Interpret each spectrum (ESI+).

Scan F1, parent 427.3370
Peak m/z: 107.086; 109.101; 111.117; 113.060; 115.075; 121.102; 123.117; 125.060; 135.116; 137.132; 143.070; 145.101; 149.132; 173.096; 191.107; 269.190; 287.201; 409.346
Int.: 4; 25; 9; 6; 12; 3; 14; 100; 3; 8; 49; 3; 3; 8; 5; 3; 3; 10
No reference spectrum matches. Formula: undetermined. Small ions: 143.070 C7H11O3+, 137.132 C10H17+, 125.060 C7H9O2+, 123.117 C9H15+, 115.075 C6H11O2+, 113.060 C6H9O2+, 111.117 C8H15+, 109.101 C8H13+. Retention time: 451 s.

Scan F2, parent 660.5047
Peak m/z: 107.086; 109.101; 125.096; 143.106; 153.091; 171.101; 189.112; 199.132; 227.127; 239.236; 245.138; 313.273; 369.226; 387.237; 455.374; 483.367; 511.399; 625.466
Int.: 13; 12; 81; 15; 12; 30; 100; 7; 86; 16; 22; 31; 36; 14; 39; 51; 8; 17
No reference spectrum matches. Formula: undetermined. Small ions: 171.101 C9H15O3+, 143.106 C8H15O2+, 125.096 C8H13O+, 109.101 C8H13+, 107.086 C8H11+. Retention time: 455 s.

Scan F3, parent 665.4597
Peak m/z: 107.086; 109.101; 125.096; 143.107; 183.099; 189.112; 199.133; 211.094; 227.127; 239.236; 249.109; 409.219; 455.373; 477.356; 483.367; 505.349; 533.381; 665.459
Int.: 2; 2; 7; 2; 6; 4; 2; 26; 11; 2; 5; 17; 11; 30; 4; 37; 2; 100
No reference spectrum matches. Formula: undetermined. Small ions: 125.096 C8H13O+, 109.101 C8H13+, 107.086 C8H11+. Retention time: 455 s.

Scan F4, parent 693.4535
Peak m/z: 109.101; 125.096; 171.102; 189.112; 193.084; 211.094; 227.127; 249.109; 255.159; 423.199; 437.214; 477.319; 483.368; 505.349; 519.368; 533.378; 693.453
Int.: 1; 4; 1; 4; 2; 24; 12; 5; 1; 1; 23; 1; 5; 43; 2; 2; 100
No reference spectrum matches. Formula: undetermined. Small ions: 125.096 C8H13O+. Retention time: 455 s.

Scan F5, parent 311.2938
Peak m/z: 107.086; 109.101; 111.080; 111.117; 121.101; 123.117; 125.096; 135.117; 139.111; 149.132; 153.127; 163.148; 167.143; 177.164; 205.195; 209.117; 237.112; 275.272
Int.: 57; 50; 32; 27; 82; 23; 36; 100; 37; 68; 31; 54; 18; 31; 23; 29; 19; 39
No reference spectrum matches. Formula: undetermined. Small ions: 125.096 C8H13O+, 123.117 C9H15+, 111.117 C8H15+, 111.080 C7H11O+, 109.101 C8H13+, 107.086 C8H11+. Retention time: 456 s.

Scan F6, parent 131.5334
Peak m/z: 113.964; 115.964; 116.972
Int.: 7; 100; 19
Likely inorganic or metal-containing ion. (p = 0.80). Retention time: 458 s.

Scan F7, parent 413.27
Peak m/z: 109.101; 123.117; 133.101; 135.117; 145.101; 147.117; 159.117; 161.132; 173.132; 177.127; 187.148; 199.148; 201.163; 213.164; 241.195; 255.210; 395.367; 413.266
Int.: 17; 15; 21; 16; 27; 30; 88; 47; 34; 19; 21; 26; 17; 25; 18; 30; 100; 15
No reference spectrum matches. Formula: undetermined. Small ions: 173.132 C13H17+, 161.132 C12H17+, 159.117 C12H15+, 147.117 C11H15+, 145.101 C11H13+, 135.117 C10H15+, 133.101 C10H13+, 123.117 C9H15+, 109.101 C8H13+. Retention time: 458 s.

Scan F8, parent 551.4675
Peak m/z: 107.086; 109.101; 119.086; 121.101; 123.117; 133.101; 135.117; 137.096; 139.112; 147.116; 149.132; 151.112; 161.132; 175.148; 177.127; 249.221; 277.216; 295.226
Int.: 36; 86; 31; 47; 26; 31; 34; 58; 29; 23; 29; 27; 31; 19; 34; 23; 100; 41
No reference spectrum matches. Formula: undetermined. Small ions: 161.132 C12H17+, 151.112 C10H15O+, 149.132 C11H17+, 147.116 C11H15+, 139.112 C9H15O+, 137.096 C9H13O+, 135.117 C10H15+, 133.101 C10H13+, 123.117 C9H15+, 121.101 C9H13+, 119.086 C9H11+, 109.101 C8H13+, 107.086 C8H11+. Retention time: 459 s.

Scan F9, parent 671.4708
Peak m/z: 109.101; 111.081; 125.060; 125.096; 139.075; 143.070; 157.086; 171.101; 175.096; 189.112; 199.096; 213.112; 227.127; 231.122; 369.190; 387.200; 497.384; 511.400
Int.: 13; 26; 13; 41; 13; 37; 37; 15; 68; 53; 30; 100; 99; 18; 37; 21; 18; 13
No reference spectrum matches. Formula: undetermined. Small ions: 171.101 C9H15O3+, 157.086 C8H13O3+, 143.070 C7H11O3+, 125.096 C8H13O+, 125.060 C7H9O2+, 111.081 C7H11O+, 109.101 C8H13+. Retention time: 462 s.

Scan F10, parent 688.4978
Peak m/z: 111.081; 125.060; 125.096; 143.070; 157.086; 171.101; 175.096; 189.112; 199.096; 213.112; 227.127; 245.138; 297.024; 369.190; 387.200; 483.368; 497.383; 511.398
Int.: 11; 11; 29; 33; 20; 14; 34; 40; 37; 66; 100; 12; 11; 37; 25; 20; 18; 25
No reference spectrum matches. Formula: undetermined. Small ions: 157.086 C8H13O3+, 143.070 C7H11O3+, 125.096 C8H13O+, 125.060 C7H9O2+, 111.081 C7H11O+. Retention time: 463 s.

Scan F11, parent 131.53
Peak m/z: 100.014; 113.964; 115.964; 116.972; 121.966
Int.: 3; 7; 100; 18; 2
Likely inorganic or metal-containing ion. (p = 0.80). Retention time: 467 s.

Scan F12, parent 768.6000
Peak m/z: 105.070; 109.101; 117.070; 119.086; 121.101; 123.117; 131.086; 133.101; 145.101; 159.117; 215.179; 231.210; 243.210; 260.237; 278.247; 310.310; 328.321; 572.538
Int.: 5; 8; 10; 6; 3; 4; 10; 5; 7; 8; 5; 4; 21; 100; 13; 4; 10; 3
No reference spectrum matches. Formula: undetermined. Small ions: 159.117 C12H15+, 145.101 C11H13+, 133.101 C10H13+, 131.086 C10H11+, 119.086 C9H11+, 117.070 C9H9+, 109.101 C8H13+. Retention time: 471 s.

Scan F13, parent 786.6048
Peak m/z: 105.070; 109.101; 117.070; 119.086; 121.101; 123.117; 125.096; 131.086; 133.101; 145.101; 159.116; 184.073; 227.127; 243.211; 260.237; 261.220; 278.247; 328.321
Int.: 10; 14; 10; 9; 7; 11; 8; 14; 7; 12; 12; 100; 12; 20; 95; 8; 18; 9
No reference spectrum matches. Formula: undetermined. Small ions: 159.116 C12H15+, 145.101 C11H13+, 133.101 C10H13+, 131.086 C10H11+, 125.096 C8H13O+, 123.117 C9H15+, 121.101 C9H13+, 119.086 C9H11+, 117.070 C9H9+, 109.101 C8H13+, 105.070 C8H9+. Retention time: 471 s.

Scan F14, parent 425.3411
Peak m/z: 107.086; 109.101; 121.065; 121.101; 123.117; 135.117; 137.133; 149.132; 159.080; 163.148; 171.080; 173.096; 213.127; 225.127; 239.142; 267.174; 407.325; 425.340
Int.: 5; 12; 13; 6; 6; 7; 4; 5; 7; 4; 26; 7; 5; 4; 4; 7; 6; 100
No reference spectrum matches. Formula: undetermined. Small ions: 163.148 C12H19+, 149.132 C11H17+, 137.133 C10H17+, 135.117 C10H15+, 123.117 C9H15+, 121.101 C9H13+, 121.065 C8H9O+, 109.101 C8H13+, 107.086 C8H11+. Retention time: 472 s.

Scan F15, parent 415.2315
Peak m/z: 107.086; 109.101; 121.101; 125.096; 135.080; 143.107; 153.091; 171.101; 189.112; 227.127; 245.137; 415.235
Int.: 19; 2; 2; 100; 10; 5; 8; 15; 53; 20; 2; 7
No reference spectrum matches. Formula: undetermined. Small ions: 153.091 C9H13O2+, 143.107 C8H15O2+, 135.080 C9H11O+, 125.096 C8H13O+, 107.086 C8H11+. Retention time: 475 s.

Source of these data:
Listed for the study as a whole: Homo sapiens, Felis catus
MS platform: qExactive
Method: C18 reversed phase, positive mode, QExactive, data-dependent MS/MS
Extract: 70% methanol swab extract
Data set: Fermentation Festival Samples GNPS
